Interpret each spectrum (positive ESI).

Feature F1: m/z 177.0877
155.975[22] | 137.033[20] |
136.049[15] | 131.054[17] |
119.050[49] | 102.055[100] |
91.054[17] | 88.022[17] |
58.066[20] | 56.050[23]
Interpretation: [M+H]+ of C6H12N2O4; best candidate, uncertain: Ethylenediaminediacetic acid, O=C(O)CNCCNCC(=O)O. Class: Carboxylic acids and derivatives. tR 4.5 min.
Possible structures for C6H12N2O4 [M+H]+ (probability): Ethylenediaminediacetic acid, O=C(O)CNCCNCC(=O)O 0.58 | 2-amino-3-(carboxymethylamino)butanoic acid, CC(NCC(=O)O)C(N)C(=O)O 0.10 | 2-amino-4-(2-aminoacetyl)oxybutanoic acid, NCC(=O)OCCC(N)C(=O)O 0.06 | other 0.26

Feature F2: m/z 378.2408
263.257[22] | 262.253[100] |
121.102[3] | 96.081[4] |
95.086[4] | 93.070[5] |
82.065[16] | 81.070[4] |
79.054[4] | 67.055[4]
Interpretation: The ion is C18H37NO5P+. Much of the strong signal is not assigned to this ion. tR 4.5 min.

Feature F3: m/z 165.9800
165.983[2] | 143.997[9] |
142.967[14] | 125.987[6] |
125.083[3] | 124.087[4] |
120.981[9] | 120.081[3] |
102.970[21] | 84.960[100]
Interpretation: Reads as inorganic or metal-containing ion. tR 4.5 min.

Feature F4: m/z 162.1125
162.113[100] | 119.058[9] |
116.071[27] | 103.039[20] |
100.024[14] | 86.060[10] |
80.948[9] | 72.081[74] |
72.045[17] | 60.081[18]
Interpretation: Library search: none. Candidate ion formulas, none certain: C7H16NO3+ (score 0.30, explains 61%). Neutral losses: C2H6O to 116.071, C3H9N to 103.039. Fragments with one fitting formula: 116.071 C5H10NO2+, 103.039 C4H7O3+, 72.081 C4H10N+. tR 4.5 min.

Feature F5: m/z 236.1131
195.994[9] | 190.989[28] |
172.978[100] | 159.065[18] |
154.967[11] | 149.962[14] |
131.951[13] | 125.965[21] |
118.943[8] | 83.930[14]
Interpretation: The ion is C9H18NO6+. Much of the strong signal is not assigned to this ion. tR 4.6 min.

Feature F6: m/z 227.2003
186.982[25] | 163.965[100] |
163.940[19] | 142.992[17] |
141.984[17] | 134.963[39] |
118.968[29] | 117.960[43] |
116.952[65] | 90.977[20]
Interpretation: Likely formula C14H26O2 ([M+H]+, ion C14H27O2+). Much of the strong signal is not assigned to this ion. tR 4.6 min.

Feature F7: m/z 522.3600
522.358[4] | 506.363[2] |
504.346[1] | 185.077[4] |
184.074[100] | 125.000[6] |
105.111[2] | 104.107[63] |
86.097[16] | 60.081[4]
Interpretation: Tentative composition C26H53NO7P+. A better scan would help confirm this. tR 4.7 min.

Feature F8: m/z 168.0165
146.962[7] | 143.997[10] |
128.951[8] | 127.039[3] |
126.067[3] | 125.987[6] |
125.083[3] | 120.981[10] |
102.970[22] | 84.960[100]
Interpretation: Reads as inorganic or metal-containing ion. tR 4.7 min.

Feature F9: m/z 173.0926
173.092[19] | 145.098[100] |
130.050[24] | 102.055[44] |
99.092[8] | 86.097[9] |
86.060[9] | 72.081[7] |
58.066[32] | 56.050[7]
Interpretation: Likely formula C7H12N2O3 ([M+H]+, ion C7H13N2O3+). Class: Carboxylic acids and derivatives. tR 4.7 min.
Possible structures for C7H12N2O3 [M+H]+ (probability): 2-(4-methyl-2-oxopiperazin-1-yl)acetic acid, CN1CCN(CC(=O)O)C(=O)C1 0.10 | 1,4-dimethyl-5-oxopiperazine-2-carboxylic acid, CN1CC(C(=O)O)N(C)CC1=O 0.04 | other 0.86

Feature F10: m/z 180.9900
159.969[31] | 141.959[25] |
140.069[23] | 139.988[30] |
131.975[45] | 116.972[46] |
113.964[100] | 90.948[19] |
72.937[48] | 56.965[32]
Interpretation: Reads as inorganic or metal-containing ion. tR 4.7 min.

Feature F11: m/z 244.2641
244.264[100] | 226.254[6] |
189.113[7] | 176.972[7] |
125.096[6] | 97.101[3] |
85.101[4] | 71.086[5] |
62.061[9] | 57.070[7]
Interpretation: Likely formula C15H33NO ([M+H]+, ion C15H34NO+). A better scan would help confirm this. tR 4.7 min.
Possible structures for C15H33NO [M+H]+ (probability): 2-(tridecan-2-ylamino)ethanol, CCCCCCCCCCCC(C)NCCO 0.14 | other 0.86

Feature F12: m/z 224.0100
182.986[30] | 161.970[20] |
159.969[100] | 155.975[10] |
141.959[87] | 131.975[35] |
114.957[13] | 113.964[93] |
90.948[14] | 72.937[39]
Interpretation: Reads as inorganic or metal-containing ion. tR 4.7 min.

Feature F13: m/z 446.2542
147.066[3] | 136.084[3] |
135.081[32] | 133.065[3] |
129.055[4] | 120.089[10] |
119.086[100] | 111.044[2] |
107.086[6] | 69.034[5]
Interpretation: Likely formula C25H32O6 ([M+NH4]+, ion C25H36NO6+). tR 4.8 min.
Possible structures for C25H32O6 [M+NH4]+ (probability): Cc1ccc(C2OC(C(O)CO)C3OC(c4ccc(C)c(C)c4)OC(C)C3O2)cc1C 0.13 | Cc1ccc(C2OC3COC(c4ccc(C(C)C)cc4)OC3C(C(O)CO)O2)cc1C 0.09 | Cc1ccc(C2OCC3OC(c4ccc(C(C)C)cc4)OC(C(O)CO)C3O2)cc1C 0.05 | other 0.73

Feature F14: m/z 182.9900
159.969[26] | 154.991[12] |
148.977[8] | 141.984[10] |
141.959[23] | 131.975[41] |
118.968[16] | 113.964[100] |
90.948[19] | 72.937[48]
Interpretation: Reads as inorganic or metal-containing ion. tR 4.9 min.

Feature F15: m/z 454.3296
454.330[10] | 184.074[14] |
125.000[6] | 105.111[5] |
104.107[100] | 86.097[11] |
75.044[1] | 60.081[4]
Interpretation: Probably LPC O-14:0, C22H48NO6P, as [M+H]+. tR 4.9 min.

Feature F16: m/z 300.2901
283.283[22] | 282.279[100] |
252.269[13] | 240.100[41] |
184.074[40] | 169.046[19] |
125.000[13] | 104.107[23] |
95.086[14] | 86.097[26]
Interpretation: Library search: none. Formula: undetermined. Neutral losses: H2O to 282.279. Fragments with one fitting formula: 104.107 C5H14NO+, 95.086 C7H11+, 86.097 C5H12N+. Often a marker: 104.107 (choline); isomers are possible. tR 5.0 min.

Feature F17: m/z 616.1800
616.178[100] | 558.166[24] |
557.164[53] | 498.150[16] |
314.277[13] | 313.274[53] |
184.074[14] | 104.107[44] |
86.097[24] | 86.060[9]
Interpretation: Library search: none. Formula: undetermined. Fragments with one fitting formula: 104.107 C5H14NO+, 86.097 C5H12N+, 86.060 C4H8NO+. Often a marker: 104.107 (choline); isomers are possible. tR 5.0 min.

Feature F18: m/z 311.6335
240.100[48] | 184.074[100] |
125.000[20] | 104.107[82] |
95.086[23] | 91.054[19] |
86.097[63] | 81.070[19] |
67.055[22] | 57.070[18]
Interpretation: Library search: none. Formula: undetermined. Fragments with one fitting formula: 104.107 C5H14NO+, 95.086 C7H11+, 86.097 C5H12N+. Often a marker: 104.107 (choline); isomers are possible. tR 5.0 min.

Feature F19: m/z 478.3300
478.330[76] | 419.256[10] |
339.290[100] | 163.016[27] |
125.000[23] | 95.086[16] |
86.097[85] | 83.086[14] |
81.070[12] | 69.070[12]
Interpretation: Tentative composition C24H49NO6P+. This ion alone may not settle the call. tR 5.1 min.

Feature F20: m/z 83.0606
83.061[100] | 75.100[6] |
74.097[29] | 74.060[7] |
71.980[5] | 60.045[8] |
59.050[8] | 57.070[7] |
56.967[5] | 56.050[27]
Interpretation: The ion is C4H7N2+. tR 5.3 min.

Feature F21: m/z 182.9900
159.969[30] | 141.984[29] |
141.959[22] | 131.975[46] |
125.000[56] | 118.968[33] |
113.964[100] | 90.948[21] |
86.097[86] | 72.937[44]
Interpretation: Reads as inorganic or metal-containing ion. tR 5.3 min.

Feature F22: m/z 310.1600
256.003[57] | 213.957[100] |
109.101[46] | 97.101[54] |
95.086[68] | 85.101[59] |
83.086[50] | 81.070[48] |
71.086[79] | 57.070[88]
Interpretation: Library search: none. Formula: undetermined. Fragments with one fitting formula: 95.086 C7H11+, 71.086 C5H11+, 57.070 C4H9+. tR 5.3 min.

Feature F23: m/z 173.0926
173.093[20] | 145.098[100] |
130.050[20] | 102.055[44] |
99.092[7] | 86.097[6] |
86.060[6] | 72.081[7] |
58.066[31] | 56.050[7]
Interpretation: Likely formula C7H12N2O3 ([M+H]+, ion C7H13N2O3+). Class: Carboxylic acids and derivatives. tR 5.3 min.
Possible structures for C7H12N2O3 [M+H]+ (probability): 2-(4-methyl-2-oxopiperazin-1-yl)acetic acid, CN1CCN(CC(=O)O)C(=O)C1 0.10 | 1,4-dimethyl-5-oxopiperazine-2-carboxylic acid, CN1CC(C(=O)O)N(C)CC1=O 0.04 | other 0.86

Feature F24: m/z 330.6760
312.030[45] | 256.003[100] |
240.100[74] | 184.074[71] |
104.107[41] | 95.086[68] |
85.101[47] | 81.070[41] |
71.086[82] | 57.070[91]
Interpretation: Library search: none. Formula: undetermined. Fragments with one fitting formula: 95.086 C7H11+, 71.086 C5H11+, 57.070 C4H9+. tR 5.4 min.

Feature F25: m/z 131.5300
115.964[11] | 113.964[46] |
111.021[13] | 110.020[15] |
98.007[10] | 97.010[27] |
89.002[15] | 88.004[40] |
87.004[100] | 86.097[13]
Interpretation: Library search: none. Formula: undetermined. tR 5.4 min.

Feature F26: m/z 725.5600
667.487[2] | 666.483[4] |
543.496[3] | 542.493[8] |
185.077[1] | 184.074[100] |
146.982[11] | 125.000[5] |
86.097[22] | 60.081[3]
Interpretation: Probably SM 36:4;O2, C41H77N2O6P, as [M+H]+. tR 5.5 min.

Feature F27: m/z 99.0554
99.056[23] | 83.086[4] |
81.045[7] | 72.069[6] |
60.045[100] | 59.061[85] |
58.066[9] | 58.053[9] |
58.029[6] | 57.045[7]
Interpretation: Likely formula C4H6N2O ([M+H]+, ion C4H7N2O+). tR 5.7 min.

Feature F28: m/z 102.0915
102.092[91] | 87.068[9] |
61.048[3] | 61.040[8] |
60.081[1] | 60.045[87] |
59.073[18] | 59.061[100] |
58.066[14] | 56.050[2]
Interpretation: The ion is C5H12NO+. tR 5.7 min.

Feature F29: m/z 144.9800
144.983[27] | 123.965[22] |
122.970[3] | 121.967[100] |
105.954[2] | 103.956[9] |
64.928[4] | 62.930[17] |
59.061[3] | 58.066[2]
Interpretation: Reads as inorganic or metal-containing ion. tR 5.9 min.

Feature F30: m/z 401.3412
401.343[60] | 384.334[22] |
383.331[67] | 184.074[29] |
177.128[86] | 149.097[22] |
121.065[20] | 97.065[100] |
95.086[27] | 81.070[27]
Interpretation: [M+H]+ of C27H44O2; best candidate, uncertain: 7-alpha-hydroxy-4-cholesten-3-one, CC(C)CCCC(C)C1CCC2C3C(O)CC4=CC(=O)CCC4(C)C3CCC12C. Class: Steroids and steroid derivatives. tR 5.9 min.
Possible structures for C27H44O2 [M+H]+ (probability): 7-alpha-hydroxy-4-cholesten-3-one, CC(C)CCCC(C)C1CCC2C3C(O)CC4=CC(=O)CCC4(C)C3CCC12C 0.52 | CC(C)CCCC(C)C1CC(O)C2C3CC=C4CC(=O)CCC4(C)C3CCC12C 0.08 | CC(C)CCCC(C)C1CCC2C3CC(O)C4=CC(=O)CCC4(C)C3CCC12C 0.06 | CC(C)CCCC(C)C1CCC2C3CCC4=CC(=O)CCC4(C)C3C(O)CC12C 0.05 | CC(C)CCCC(C)C1CCC2C3CCC4=CC(=O)CC(O)C4(C)C3CCC12C 0.04 | other 0.25

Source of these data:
Species: Mus musculus
Mass spectrometer: Q Exactive
Study design: Mice were raised for 10 weeks under normal oxygen or intermittent hypoxia. Blood plasma was profiled by untargeted LC-MS to look for metabolic differences.
Preparation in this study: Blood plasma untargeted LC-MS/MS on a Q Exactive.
Time: 10 weeks
Material: blood plasma
Study: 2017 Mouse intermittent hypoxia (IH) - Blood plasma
Keywords: intermittent hypoxia, Blood plasma
Accession: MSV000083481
